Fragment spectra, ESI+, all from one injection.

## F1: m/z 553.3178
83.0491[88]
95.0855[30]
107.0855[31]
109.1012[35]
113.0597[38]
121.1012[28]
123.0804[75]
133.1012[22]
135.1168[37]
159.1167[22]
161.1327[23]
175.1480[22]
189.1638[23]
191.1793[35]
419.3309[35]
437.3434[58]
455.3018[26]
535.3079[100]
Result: Tentative composition C30H49O7S+. Estimated probability 0.58. tR 12.3 min.
Peak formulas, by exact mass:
- 83.0491 C5H7O+
- 95.0855 C7H11+
- 107.0855 C8H11+
- 109.1012 C8H13+
- 113.0597 C6H9O2+
- 121.1012 C9H13+
- 123.0804 C8H11O+
- 133.1012 C10H13+
- 135.1168 C10H15+
- 159.1167 C12H15+
- 161.1327 C12H17+
- 175.1480 C13H19+
- 189.1638 C14H21+
- 191.1793 C14H23+
- 437.3434 C27H49O2S+ (C3O5 lost)
- 535.3079 C30H47O6S+ (H2O lost)

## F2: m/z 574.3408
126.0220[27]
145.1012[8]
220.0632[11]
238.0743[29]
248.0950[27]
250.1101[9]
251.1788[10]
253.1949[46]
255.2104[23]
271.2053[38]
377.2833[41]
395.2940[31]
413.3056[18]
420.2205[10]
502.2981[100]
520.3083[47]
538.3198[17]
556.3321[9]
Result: [M+H]+ of C29H51NO8S; probably CC(CCC(O)C(C)C(=O)NCCS(=O)(=O)O)C1CCC2C3C(O)CC4CC(O)CCC4(C)C3CC(O)C12C or a near isomer. Class: Steroids and steroid derivatives. Estimated probability 0.84. tR 12.2 min.
Peak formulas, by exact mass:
- 126.0220 C2H8NO3S+
- 145.1012 C11H13+
- 220.0632 C8H14NO4S+
- 238.0743 C8H16NO5S+
- 248.0950 C10H18NO4S+
- 250.1101 C10H20NO4S+
- 251.1788 C19H23+
- 253.1949 C19H25+
- 255.2104 C19H27+
- 271.2053 C19H27O+
- 377.2833 C27H37O+ (C2H15NO7S lost)
- 395.2940 C27H39O2+ (C2H13NO6S lost)
- 413.3056 C27H41O3+ (C2H11NO5S lost)
- 502.2981 C29H44NO4S+ (H8O4 lost)
- 520.3083 C29H46NO5S+ (3 H2O lost)
- 538.3198 C29H48NO6S+ (2 H2O lost)
- 556.3321 C29H50NO7S+ (H2O lost)

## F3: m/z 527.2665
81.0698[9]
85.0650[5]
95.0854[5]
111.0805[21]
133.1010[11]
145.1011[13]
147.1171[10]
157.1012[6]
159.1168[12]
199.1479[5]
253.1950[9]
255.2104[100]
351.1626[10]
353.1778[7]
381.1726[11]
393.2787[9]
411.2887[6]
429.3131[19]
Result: Tentative formulas, best first: C29H40N2O5P+ 0.53; C30H40ClN2O4+ 0.13. Top candidate: [M+H]+ of C29H39N2O5P. Under C29H40N2O5P+: main product ions: 393.2787 C27H37O2+, 255.2104 C19H27+, 253.1950 C19H25+, 199.1479 C15H19+, 159.1168 C12H15+, 157.1012 C12H13+, 147.1171 C11H15+, 145.1011 C11H13+, 133.1010 C10H13+, 111.0805 C7H11O+, 95.0854 C7H11+, 85.0650 C5H9O+, 81.0698 C6H9+. tR 12.0 min.

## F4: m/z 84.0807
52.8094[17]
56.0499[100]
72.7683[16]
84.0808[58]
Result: Ion formula C5H10N+; adduct and structure open. A better scan would help confirm this. Estimated probability 0.97. tR 12.0 min.
Peak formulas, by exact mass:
- 56.0499 C3H6N+ (C2H4 lost)
- 84.0808 precursor

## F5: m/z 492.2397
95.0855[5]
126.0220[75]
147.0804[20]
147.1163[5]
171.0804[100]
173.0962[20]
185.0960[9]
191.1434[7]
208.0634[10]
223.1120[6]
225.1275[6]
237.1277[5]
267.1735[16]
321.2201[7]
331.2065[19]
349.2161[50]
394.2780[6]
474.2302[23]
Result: C24H39NNaO6S+; most likely C24H39NO6S as [M+Na]+. No structure assigned. Another ion of the same compound would help confirm this. Estimated probability 0.72. tR 12.2 min.
Peak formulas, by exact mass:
- 95.0855 C7H11+
- 126.0220 C2H8NO3S+
- 147.0804 C10H11O+
- 147.1163 C11H15+
- 173.0962 C12H13O+
- 185.0960 C13H13O+
- 191.1434 C13H19O+
- 208.0634 C7H14NO4S+
- 267.1735 C19H23O+
- 331.2065 C19H32NaOS+ (C5H7NO5 lost)
- 349.2161 C19H34NaO2S+ (C5H5NO4 lost)
- 474.2302 C24H37NNaO5S+ (H2O lost)

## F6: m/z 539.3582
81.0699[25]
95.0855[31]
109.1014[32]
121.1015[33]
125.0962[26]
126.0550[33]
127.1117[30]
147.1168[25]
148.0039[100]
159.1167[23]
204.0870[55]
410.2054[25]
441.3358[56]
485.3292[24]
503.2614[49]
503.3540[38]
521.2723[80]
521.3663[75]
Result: Low-mass fragments fit 159.1167 C12H15+, 147.1168 C11H15+, 127.1117 C8H15O+, 126.0550 C6H8NO2+, 125.0962 C8H13O+, 121.1015 C9H13+, 109.1014 C8H13+, 95.0855 C7H11+, 81.0699 C6H9+. tR 12.1 min.

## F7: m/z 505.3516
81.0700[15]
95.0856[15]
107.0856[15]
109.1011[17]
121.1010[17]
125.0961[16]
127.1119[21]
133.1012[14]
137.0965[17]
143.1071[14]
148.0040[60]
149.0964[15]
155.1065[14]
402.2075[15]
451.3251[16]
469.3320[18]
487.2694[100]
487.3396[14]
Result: Ion formula C30H49O6+; adduct and structure open. Estimated probability 0.98. tR 12.1 min.
Peak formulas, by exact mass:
- 81.0700 C6H9+
- 95.0856 C7H11+
- 107.0856 C8H11+
- 109.1011 C8H13+
- 121.1010 C9H13+
- 125.0961 C8H13O+
- 127.1119 C8H15O+
- 133.1012 C10H13+
- 137.0965 C9H13O+
- 143.1071 C8H15O2+
- 149.0964 C10H13O+
- 155.1065 C9H15O2+
- 469.3320 C30H45O4+ (2 H2O lost)
- 487.3396 C30H47O5+ (H2O lost)

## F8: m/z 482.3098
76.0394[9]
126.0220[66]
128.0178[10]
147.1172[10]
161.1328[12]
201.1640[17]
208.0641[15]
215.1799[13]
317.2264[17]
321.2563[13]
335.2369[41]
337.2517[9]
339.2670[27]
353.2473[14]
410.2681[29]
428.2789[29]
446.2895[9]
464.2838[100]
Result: Precursor loses 3 H2O to 428.2789. Low-mass fragments fit 161.1328 C12H17+, 147.1172 C11H15+, 76.0394 C2H6NO2+. tR 12.2 min.

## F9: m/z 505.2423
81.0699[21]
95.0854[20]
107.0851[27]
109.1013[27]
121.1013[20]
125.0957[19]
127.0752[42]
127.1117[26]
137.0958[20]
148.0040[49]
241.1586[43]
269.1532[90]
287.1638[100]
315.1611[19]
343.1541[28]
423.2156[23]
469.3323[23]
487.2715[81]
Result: Tentative composition C27H37O9+. Estimated probability 0.80. tR 12.3 min.
Peak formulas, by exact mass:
- 81.0699 C6H9+
- 95.0854 C7H11+
- 107.0851 C8H11+
- 109.1013 C8H13+
- 121.1013 C9H13+
- 125.0957 C8H13O+
- 127.0752 C7H11O2+
- 127.1117 C8H15O+
- 137.0958 C9H13O+
- 241.1586 C17H21O+
- 269.1532 C18H21O2+
- 287.1638 C18H23O3+
- 343.1541 C20H23O5+ (C7H14O4 lost)
- 423.2156 C26H31O5+ (CH6O4 lost)

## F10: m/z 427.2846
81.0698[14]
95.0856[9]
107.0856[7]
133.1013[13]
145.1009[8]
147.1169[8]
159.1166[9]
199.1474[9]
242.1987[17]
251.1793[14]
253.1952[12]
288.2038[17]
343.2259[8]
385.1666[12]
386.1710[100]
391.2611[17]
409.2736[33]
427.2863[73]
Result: Tentative composition C27H39O4+. tR 12.1 min.

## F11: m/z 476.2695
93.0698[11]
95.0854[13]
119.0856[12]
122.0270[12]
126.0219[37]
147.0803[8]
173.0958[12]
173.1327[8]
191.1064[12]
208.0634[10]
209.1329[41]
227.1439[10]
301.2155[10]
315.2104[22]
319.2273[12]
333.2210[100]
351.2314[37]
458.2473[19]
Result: Low-mass fragments fit 173.1327 C13H17+, 119.0856 C9H11+, 95.0854 C7H11+, 93.0698 C7H9+. tR 12.1 min.

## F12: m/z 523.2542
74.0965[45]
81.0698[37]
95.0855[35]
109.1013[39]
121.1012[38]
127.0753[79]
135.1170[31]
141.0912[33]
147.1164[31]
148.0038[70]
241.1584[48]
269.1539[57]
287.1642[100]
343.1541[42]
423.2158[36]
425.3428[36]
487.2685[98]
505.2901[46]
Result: Tentative composition C27H39O10+. Another ion of the same compound would help confirm this. Estimated probability 0.55. tR 12.2 min.
Peak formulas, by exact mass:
- 81.0698 C6H9+
- 95.0855 C7H11+
- 109.1013 C8H13+
- 121.1012 C9H13+
- 127.0753 C7H11O2+
- 135.1170 C10H15+
- 141.0912 C8H13O2+
- 147.1164 C11H15+
- 241.1584 C17H21O+
- 269.1539 C18H21O2+
- 287.1642 C18H23O3+
- 343.1541 C20H23O5+ (C7H16O5 lost)
- 423.2158 C26H31O5+ (CH8O5 lost)

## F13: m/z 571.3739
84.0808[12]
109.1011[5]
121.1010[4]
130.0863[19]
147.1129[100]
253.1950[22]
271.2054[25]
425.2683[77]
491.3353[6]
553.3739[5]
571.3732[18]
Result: C33H51N2O6+; most likely C33H50N2O6 as [M+H]+. No structure assigned. Estimated probability 0.75. tR 12.3 min.
Peak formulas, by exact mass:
- 84.0808 C5H10N+
- 109.1011 C8H13+
- 121.1010 C9H13+
- 130.0863 C6H12NO2+
- 147.1129 C6H15N2O2+
- 253.1950 C19H25+
- 271.2054 C19H27O+
- 425.2683 C27H37O4+ (C6H14N2O2 lost)
- 491.3353 C29H47O6+ (C4H4N2 lost)
- 571.3732 precursor

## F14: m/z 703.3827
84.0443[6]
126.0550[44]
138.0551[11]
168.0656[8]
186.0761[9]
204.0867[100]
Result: Tentatively CC(=O)NC1C(OC2CCC3(C)C(C2)CC(O)C2C3CCC3(C)C(C(C)CCC(=O)NCCS(=O)(=O)O)CCC23)OC(CO)C(O)C1O or a related isomer (C34H58N2O11S, [M+H]+). Class: Steroids and steroid derivatives. Estimated probability 0.52. tR 12.2 min.
Peak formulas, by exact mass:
- 84.0443 C4H6NO+
- 126.0550 C6H8NO2+
- 138.0551 C7H8NO2+
- 168.0656 C8H10NO3+
- 186.0761 C8H12NO4+
- 204.0867 C8H14NO5+
Structure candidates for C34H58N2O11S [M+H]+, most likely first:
- CC(=O)NC1C(OC2CCC3(C)C(C2)CC(O)C2C3CCC3(C)C(C(C)CCC(=O)NCCS(=O)(=O)O)CCC23)OC(CO)C(O)C1O 0.36
- CC(=O)NC1C(OC2CCC3(C)C(CCC4C3CC(O)C3(C)C(C(C)CCC(=O)NCCS(=O)(=O)O)CCC43)C2)OC(CO)C(O)C1O 0.10
- CC(=O)NC1C(OC2CC3CC(O)CCC3(C)C3CCC4(C)C(C(C)CCC(=O)NCCS(=O)(=O)O)CCC4C23)OC(CO)C(O)C1O (in silico) 0.05
- none of these 0.49

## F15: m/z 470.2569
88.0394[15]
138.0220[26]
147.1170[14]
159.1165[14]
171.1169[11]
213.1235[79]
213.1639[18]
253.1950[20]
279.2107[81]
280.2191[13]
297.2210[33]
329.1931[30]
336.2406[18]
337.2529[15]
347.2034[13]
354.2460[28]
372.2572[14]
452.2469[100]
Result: C24H40NO6S+; most likely C24H39NO6S as [M+H]+. No structure assigned. Class: Steroids and steroid derivatives. Estimated probability 0.80. tR 12.2 min.
Peak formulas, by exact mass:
- 88.0394 C3H6NO2+
- 138.0220 C3H8NO3S+
- 147.1170 C11H15+
- 159.1165 C12H15+
- 171.1169 C13H15+
- 213.1639 C16H21+
- 253.1950 C19H25+
- 279.2107 C21H27+ (C3H13NO6S lost)
- 280.2191 C21H28+•
- 297.2210 C21H29O+ (C3H11NO5S lost)
- 329.1931 C21H29OS+ (C3H11NO5 lost)
- 347.2034 C21H31O2S+ (C3H9NO4 lost)
- 354.2460 C20H36NO2S+ (C4H4O4 lost)
- 372.2572 C20H38NO3S+ (C4H2O3 lost)
- 452.2469 C24H38NO5S+ (H2O lost)

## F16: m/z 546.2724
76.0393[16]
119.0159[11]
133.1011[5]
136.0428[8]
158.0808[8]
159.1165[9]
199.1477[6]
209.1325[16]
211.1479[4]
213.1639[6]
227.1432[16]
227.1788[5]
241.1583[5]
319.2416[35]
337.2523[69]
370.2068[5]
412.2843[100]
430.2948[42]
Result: Ion formula C26H44NO9S+; adduct and structure open. Class: Steroids and steroid derivatives. Estimated probability 0.98. tR 12.1 min.
Peak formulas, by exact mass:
- 76.0393 C2H6NO2+
- 119.0159 C4H7O2S+
- 133.1011 C10H13+
- 136.0428 C4H10NO2S+
- 158.0808 C7H12NO3+
- 159.1165 C12H15+
- 199.1477 C15H19+
- 209.1325 C16H17+
- 211.1479 C16H19+
- 213.1639 C16H21+
- 227.1432 C16H19O+
- 227.1788 C17H23+
- 241.1583 C17H21O+
- 319.2416 C24H31+
- 337.2523 C24H33O+
- 370.2068 C15H32NO9+ (C11H12S lost)

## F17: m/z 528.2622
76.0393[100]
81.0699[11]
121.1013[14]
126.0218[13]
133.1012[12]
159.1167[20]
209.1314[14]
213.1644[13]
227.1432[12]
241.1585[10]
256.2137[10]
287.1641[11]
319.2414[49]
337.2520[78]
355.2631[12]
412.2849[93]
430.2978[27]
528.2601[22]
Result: C26H42NO8S+; most likely C26H41NO8S as [M+H]+. No structure assigned. Class: Steroids and steroid derivatives. A better scan would help confirm this. Estimated probability 0.75. tR 12.2 min.
Peak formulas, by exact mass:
- 76.0393 C2H6NO2+
- 81.0699 C6H9+
- 121.1013 C9H13+
- 126.0218 C2H8NO3S+
- 133.1012 C10H13+
- 159.1167 C12H15+
- 209.1314 C16H17+
- 213.1644 C16H21+
- 227.1432 C16H19O+
- 241.1585 C17H21O+
- 287.1641 C18H23O3+
- 319.2414 C24H31+
- 337.2520 C24H33O+ (C2H9NO7S lost)
- 355.2631 C24H35O2+ (C2H7NO6S lost)
- 528.2601 precursor

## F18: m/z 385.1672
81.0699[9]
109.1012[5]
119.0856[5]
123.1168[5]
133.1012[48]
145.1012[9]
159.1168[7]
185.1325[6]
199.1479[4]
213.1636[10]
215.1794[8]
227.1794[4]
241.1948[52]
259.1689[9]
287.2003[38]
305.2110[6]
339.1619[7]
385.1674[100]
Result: Tentative composition C19H29O6S+. Estimated probability 0.69. tR 12.1 min.
Peak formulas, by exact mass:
- 81.0699 C6H9+
- 109.1012 C8H13+
- 119.0856 C9H11+
- 123.1168 C9H15+
- 133.1012 C10H13+
- 145.1012 C11H13+
- 159.1168 C12H15+
- 185.1325 C14H17+
- 199.1479 C15H19+ (C4H10O6S lost)
- 213.1636 C16H21+ (C3H8O6S lost)
- 215.1794 C16H23+ (C3H6O6S lost)
- 227.1794 C17H23+ (C2H6O6S lost)
- 241.1948 C18H25+ (CH4O6S lost)
- 259.1689 C17H23O2+ (C2H6O4S lost)
- 287.2003 C19H27O2+ (H2O4S lost)
- 305.2110 C19H29O3+ (SO3 lost)
- 339.1619 C18H27O4S+ (CH2O2 lost)
- 385.1674 precursor

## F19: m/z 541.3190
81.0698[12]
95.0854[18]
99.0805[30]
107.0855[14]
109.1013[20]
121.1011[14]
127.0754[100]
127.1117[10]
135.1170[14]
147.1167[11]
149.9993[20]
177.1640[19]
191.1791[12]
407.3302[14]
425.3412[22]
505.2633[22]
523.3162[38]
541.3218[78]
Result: Low-mass fragments fit 147.1167 C11H15+, 135.1170 C10H15+, 127.1117 C8H15O+, 127.0754 C7H11O2+, 121.1011 C9H13+, 109.1013 C8H13+, 107.0855 C8H11+, 99.0805 C6H11O+, 95.0854 C7H11+, 81.0698 C6H9+. tR 12.3 min.

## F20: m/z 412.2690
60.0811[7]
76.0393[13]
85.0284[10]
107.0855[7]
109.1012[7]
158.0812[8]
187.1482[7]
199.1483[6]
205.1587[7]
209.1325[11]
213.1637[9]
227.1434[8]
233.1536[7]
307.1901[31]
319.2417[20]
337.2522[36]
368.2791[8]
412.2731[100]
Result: Precursor loses CO2 to 368.2791. Low-mass fragments fit 158.0812 C7H12NO3+, 109.1012 C8H13+, 107.0855 C8H11+, 85.0284 C4H5O2+, 76.0393 C2H6NO2+, 60.0811 C3H10N+. tR 12.2 min.

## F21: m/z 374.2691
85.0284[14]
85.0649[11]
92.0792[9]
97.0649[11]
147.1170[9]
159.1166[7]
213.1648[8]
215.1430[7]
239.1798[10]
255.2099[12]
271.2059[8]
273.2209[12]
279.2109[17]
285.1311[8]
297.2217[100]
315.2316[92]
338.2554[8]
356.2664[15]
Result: Tentative composition C23H36NO3+. Estimated probability 0.72. tR 12.2 min.
Peak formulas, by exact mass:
- 85.0284 C4H5O2+
- 85.0649 C5H9O+
- 97.0649 C6H9O+
- 147.1170 C11H15+
- 159.1166 C12H15+
- 215.1430 C15H19O+ (C8H17NO2 lost)
- 239.1798 C18H23+ (C5H13NO3 lost)
- 255.2099 C19H27+ (C4H9NO3 lost)
- 271.2059 C19H27O+ (C4H9NO2 lost)
- 273.2209 C19H29O+ (C4H7NO2 lost)
- 279.2109 C21H27+ (C2H9NO3 lost)
- 297.2217 C21H29O+ (C2H7NO2 lost)
- 315.2316 C21H31O2+ (C2H5NO lost)
Structure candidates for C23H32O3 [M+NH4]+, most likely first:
- 16-Dehydropregnenolone acetate, CC(=O)OC1CCC2(C)C(=CCC3C2CCC2(C)C(C(C)=O)=CCC32)C1 0.18
- none of these 0.82

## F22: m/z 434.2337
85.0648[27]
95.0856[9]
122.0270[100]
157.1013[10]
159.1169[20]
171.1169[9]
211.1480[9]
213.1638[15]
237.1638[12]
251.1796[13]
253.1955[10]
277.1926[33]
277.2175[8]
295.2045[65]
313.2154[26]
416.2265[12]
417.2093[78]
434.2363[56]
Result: Low-mass fragments fit 171.1169 C13H15+, 159.1169 C12H15+, 157.1013 C12H13+, 95.0856 C7H11+, 85.0648 C5H9O+. Tentative formulas, best first: C24H36NO4S+ 0.19. tR 12.1 min.

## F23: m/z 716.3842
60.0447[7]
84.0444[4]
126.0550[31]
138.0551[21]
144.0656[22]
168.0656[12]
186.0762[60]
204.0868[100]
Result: Tentative composition C35H58NO14+. Estimated probability 0.74. tR 12.2 min.
Peak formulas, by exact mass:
- 60.0447 C2H6NO+
- 84.0444 C4H6NO+
- 126.0550 C6H8NO2+
- 138.0551 C7H8NO2+
- 144.0656 C6H10NO3+
- 168.0656 C8H10NO3+
- 186.0762 C8H12NO4+
- 204.0868 C8H14NO5+

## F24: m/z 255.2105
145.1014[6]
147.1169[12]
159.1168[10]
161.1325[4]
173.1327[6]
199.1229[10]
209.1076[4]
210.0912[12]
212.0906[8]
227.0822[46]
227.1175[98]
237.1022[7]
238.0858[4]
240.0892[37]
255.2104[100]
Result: Tentative composition C19H27+. This spectrum alone may not be enough to confirm it. tR 12.2 min.

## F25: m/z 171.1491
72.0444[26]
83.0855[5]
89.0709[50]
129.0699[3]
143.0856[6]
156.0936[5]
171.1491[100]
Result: C9H19N2O+; most likely C9H18N2O as [M+H]+. No structure assigned. Estimated probability 0.90. tR 12.3 min.
Peak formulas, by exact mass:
- 72.0444 C3H6NO+ (C6H13N lost)
- 83.0855 C6H11+ (C3H8N2O lost)
- 89.0709 C3H9N2O+ (C6H10 lost)
- 171.1491 precursor
Structure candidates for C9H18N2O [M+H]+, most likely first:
- 3-Cyclohexyl-1,1-dimethylurea, CN(C)C(=O)NC1CCCCC1 0.36
- none of these 0.64

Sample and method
Source: Homo sapiens
This injection: material: meconium; method: LC-MS/MS positive, data-dependent MS2 setting IE0
Study: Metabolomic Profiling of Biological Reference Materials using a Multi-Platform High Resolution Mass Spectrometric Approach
